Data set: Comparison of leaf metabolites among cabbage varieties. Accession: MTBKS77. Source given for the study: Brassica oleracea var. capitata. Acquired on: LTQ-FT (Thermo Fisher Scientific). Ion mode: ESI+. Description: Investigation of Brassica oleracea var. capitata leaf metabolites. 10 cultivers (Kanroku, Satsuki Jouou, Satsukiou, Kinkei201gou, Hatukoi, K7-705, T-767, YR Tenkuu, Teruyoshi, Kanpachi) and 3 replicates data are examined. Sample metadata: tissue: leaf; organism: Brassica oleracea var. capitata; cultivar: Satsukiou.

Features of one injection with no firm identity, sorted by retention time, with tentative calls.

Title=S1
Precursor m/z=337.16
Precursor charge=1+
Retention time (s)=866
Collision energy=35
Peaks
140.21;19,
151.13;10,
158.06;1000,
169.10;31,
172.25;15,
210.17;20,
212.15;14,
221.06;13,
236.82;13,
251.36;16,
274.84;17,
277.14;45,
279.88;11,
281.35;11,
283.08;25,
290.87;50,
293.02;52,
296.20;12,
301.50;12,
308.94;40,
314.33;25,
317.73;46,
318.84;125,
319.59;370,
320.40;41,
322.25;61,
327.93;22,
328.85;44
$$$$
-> Best ion formula, uncertain: C13H25N2O8+. This spectrum alone may not be enough to confirm it.

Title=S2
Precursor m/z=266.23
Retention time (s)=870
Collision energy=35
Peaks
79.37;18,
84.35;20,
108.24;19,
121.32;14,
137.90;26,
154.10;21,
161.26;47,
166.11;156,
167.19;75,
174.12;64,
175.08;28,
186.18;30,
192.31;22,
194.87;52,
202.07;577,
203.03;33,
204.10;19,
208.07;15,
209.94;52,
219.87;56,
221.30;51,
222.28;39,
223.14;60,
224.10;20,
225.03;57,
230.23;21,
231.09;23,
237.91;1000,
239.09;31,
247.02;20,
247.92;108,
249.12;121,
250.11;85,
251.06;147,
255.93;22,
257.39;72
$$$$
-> Best ion formula, uncertain: C13H32NO4+. This spectrum alone may not be enough to confirm it.

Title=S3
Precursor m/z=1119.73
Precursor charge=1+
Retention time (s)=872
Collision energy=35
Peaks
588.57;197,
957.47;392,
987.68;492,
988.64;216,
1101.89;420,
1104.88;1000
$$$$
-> Best ion formula, uncertain: C60H96N9O11+. What was isolated is the M+1 isotope of that ion.

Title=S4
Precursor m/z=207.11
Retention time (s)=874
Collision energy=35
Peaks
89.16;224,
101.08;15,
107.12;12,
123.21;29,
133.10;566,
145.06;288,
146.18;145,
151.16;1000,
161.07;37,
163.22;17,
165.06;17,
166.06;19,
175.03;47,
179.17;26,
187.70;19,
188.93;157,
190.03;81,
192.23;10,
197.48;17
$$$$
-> Best ion formula, uncertain: C11H15N2O2+. This ion alone may not settle the call.

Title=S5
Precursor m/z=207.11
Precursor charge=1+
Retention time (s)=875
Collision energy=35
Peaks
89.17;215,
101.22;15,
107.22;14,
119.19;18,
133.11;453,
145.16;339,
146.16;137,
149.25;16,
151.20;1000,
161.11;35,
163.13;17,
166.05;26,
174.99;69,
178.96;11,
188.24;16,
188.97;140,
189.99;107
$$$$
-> Best ion formula, uncertain: C11H15N2O2+. This ion alone may not settle the call.

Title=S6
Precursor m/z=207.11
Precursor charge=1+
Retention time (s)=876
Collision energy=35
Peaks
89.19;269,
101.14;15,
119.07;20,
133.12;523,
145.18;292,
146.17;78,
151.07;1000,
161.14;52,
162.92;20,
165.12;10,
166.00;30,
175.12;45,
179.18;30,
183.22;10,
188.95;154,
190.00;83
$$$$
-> Best ion formula, uncertain: C11H15N2O2+. This ion alone may not settle the call.

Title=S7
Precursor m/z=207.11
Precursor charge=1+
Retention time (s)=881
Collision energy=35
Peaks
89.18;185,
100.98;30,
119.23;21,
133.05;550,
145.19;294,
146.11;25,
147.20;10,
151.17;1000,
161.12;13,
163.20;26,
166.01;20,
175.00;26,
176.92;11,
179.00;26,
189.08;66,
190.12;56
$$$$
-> Best ion formula, uncertain: C11H15N2O2+. This ion alone may not settle the call.

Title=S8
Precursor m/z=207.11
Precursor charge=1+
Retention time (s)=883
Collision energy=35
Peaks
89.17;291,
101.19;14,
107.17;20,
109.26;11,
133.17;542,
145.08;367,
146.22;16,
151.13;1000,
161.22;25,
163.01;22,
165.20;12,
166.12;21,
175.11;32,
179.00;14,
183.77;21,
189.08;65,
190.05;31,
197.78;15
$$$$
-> Best ion formula, uncertain: C11H15N2O2+. This ion alone may not settle the call.

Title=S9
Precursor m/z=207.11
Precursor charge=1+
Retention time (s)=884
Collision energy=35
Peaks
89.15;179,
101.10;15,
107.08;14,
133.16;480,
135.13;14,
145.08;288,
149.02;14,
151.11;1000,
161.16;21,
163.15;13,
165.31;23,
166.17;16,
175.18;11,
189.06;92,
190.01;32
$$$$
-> Best ion formula, uncertain: C11H15N2O2+. This ion alone may not settle the call.

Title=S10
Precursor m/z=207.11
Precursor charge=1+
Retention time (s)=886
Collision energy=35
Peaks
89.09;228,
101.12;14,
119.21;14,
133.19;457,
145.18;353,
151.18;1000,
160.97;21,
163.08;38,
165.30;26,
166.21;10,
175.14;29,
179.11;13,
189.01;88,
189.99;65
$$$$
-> Composition C11H15N2O2+; not identified further. This ion alone may not settle the call.

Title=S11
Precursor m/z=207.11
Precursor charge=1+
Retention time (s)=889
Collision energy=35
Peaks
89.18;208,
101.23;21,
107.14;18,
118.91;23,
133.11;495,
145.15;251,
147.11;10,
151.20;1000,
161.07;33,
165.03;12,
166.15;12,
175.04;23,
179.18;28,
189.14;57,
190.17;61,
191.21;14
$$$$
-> Best ion formula, uncertain: C11H15N2O2+. This ion alone may not settle the call.

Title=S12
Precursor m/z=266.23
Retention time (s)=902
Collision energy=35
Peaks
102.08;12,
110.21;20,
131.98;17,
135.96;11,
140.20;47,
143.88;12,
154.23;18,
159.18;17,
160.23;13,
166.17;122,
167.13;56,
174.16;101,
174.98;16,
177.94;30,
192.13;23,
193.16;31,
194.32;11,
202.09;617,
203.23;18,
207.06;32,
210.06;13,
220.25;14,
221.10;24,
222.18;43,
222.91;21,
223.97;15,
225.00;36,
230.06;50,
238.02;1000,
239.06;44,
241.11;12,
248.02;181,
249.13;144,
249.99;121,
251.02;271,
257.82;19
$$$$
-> Best ion formula, uncertain: C13H32NO4+. This spectrum alone may not be enough to confirm it.

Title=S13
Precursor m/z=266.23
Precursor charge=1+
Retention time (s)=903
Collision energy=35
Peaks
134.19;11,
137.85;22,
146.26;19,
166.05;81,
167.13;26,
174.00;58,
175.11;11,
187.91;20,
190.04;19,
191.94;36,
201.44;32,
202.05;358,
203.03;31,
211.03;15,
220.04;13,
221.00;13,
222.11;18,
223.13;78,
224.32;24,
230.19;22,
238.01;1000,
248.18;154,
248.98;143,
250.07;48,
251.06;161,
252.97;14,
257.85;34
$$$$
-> Best ion formula, uncertain: C13H32NO4+. This spectrum alone may not be enough to confirm it.

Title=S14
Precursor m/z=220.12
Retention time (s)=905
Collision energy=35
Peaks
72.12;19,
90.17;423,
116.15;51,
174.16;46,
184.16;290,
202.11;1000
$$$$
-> Ion C9H18NO5+, likely [M+H]+ of C9H17NO5; structure open. A better scan would help confirm this.
Possible structures for C9H17NO5 [M+H]+ (probability): 43% pantothenic acid, CC(C)(CO)C(O)C(=O)NCCC(=O)O | 3% Hyacinthacine c4, CC1C(O)C(O)C2C(O)C(O)C(CO)N12 | 54% not listed

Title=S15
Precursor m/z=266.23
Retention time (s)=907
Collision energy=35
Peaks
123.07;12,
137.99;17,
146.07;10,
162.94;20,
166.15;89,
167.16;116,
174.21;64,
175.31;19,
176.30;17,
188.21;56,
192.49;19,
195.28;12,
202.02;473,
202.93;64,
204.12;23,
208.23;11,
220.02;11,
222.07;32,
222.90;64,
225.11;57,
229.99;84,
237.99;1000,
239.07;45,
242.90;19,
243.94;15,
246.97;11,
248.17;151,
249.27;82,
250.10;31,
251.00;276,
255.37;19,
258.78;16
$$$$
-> Best ion formula, uncertain: C13H32NO4+. This spectrum alone may not be enough to confirm it.
